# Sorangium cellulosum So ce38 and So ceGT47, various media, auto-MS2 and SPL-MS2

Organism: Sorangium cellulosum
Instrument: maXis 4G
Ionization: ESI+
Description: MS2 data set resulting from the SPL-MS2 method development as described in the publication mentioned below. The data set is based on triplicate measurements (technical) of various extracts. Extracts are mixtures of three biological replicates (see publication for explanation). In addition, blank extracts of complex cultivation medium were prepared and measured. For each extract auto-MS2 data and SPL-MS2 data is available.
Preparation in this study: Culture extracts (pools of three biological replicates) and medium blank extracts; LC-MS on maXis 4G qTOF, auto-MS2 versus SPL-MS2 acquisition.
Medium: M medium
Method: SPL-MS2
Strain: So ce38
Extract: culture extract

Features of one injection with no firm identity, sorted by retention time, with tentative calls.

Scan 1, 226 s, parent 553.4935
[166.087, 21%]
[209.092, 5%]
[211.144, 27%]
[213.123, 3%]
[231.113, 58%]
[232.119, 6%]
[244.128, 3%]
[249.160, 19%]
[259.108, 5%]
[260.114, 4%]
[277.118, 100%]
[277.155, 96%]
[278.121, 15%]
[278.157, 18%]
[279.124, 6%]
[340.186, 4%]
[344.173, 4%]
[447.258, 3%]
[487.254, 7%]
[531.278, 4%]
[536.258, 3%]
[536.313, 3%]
Formula candidates: C33H65N2O4+, score 0.20.

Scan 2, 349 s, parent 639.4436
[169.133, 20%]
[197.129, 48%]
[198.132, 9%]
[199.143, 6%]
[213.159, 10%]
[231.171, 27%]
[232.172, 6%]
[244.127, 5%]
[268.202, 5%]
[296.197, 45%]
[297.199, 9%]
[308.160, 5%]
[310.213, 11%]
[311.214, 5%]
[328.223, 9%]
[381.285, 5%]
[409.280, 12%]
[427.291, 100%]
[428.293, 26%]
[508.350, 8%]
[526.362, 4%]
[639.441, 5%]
Unassigned.

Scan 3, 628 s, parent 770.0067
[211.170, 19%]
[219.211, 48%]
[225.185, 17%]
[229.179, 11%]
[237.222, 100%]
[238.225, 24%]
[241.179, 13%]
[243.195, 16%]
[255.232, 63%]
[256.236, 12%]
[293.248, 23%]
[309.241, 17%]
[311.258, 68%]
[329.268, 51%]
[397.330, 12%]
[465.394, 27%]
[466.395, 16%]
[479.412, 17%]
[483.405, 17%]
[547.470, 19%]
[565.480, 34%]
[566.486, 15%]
Not annotated.

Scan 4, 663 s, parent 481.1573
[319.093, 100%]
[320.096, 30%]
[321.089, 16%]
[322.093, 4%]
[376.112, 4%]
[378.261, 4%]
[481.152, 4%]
Formula candidates: C17H29N4O10S+, score 0.10.

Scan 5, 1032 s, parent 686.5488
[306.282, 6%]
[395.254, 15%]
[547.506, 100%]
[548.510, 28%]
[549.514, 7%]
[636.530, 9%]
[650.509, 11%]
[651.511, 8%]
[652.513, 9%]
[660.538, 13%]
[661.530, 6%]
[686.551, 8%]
Likely inorganic or metal-containing ion.
